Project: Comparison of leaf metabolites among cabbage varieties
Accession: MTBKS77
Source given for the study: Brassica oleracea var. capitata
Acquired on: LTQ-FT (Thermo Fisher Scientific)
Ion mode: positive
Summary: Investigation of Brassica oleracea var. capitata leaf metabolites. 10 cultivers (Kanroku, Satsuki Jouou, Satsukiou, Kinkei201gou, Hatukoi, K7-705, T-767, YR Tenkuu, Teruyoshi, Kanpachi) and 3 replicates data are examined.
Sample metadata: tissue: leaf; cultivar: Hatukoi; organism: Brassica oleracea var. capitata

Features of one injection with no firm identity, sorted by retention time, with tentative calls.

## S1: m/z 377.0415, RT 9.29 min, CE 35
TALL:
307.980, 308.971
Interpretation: Likely inorganic or metal-containing ion. This scan alone may not settle the call.

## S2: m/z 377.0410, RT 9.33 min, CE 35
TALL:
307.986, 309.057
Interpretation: Likely inorganic or metal-containing ion. This scan alone may not settle the call.

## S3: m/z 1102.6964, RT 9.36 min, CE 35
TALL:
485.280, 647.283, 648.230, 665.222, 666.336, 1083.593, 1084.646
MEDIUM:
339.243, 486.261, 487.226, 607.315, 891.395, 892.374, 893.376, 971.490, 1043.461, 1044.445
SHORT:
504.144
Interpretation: Tentatively Aureobasidin A, CCC(C)C1NC(=O)C2CCCN2C(=O)C(Cc2ccccc2)N(C)C(=O)C(Cc2ccccc2)NC(=O)C(C(C)C)N(C)C(=O)C(C(C)CC)OC(=O)C(C(C)(C)O)N(C)C(=O)C(CC(C)C)NC(=O)C(C(C)C)N(C)C1=O or a related isomer (C60H92N8O11, [M+H]+). What was isolated is the M+1 isotope of that ion.

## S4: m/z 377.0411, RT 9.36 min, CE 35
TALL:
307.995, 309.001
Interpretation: Likely inorganic or metal-containing ion. This scan alone may not settle the call.

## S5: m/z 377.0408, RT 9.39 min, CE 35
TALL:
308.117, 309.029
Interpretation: Likely inorganic or metal-containing ion. This scan alone may not settle the call.

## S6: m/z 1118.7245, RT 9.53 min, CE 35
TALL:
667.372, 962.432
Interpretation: Ion formula probably C60H96N9O11+. Another ion of the same compound would help confirm this. Some main peaks are unassigned, so the spectrum may be mixed.

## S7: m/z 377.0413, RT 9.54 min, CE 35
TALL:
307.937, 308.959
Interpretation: Likely inorganic or metal-containing ion. This scan alone may not settle the call.

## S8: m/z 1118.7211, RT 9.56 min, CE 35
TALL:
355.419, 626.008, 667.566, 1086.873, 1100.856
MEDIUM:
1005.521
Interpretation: Composition C60H96N9O11+; not identified further. Another ion of the same compound would help confirm this. Some main peaks are unassigned, so the spectrum may be mixed.

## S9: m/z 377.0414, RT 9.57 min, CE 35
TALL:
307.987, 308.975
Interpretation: Likely inorganic or metal-containing ion. This scan alone may not settle the call.

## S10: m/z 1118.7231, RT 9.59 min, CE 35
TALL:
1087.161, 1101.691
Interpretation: Ion formula probably C60H96N9O11+. Another ion of the same compound would help confirm this. Some main peaks are unassigned, so the spectrum may be mixed.

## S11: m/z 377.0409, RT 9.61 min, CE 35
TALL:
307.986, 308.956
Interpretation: Likely inorganic or metal-containing ion. This scan alone may not settle the call.

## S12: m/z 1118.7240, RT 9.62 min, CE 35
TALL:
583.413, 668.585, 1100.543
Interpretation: Ion formula probably C60H96N9O11+. Another ion of the same compound would help confirm this. Some main peaks are unassigned, so the spectrum may be mixed.

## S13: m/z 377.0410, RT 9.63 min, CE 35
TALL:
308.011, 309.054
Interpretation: Likely inorganic or metal-containing ion. This scan alone may not settle the call.

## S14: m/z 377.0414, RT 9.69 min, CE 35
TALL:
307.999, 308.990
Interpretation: Likely inorganic or metal-containing ion. This scan alone may not settle the call.

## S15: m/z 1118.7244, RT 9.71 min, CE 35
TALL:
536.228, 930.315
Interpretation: Ion formula probably C60H96N9O11+. Another ion of the same compound would help confirm this. Some main peaks are unassigned, so the spectrum may be mixed.

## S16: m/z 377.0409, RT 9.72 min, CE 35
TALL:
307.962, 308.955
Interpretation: Likely inorganic or metal-containing ion. This scan alone may not settle the call.

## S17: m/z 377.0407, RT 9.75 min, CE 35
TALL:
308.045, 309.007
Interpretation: Likely inorganic or metal-containing ion. This scan alone may not settle the call.

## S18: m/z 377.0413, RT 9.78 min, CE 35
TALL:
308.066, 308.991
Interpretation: Likely inorganic or metal-containing ion. This scan alone may not settle the call.

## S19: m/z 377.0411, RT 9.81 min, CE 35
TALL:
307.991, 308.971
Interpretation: Likely inorganic or metal-containing ion. This scan alone may not settle the call.

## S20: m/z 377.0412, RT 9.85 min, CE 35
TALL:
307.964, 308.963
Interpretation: Likely inorganic or metal-containing ion. This scan alone may not settle the call.

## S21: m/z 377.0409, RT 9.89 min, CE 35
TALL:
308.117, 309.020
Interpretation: Likely inorganic or metal-containing ion. This scan alone may not settle the call.

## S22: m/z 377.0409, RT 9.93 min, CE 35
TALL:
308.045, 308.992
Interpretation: Likely inorganic or metal-containing ion. This scan alone may not settle the call.

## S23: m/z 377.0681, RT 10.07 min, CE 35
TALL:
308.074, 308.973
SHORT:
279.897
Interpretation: Likely inorganic or metal-containing ion. This scan alone may not settle the call.

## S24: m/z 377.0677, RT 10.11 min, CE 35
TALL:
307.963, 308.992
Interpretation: Likely inorganic or metal-containing ion. This scan alone may not settle the call. The spectrum may be mixed.

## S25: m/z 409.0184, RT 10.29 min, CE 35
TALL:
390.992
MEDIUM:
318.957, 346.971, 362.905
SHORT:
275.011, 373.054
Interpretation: Likely inorganic or metal-containing ion. This scan alone may not settle the call.
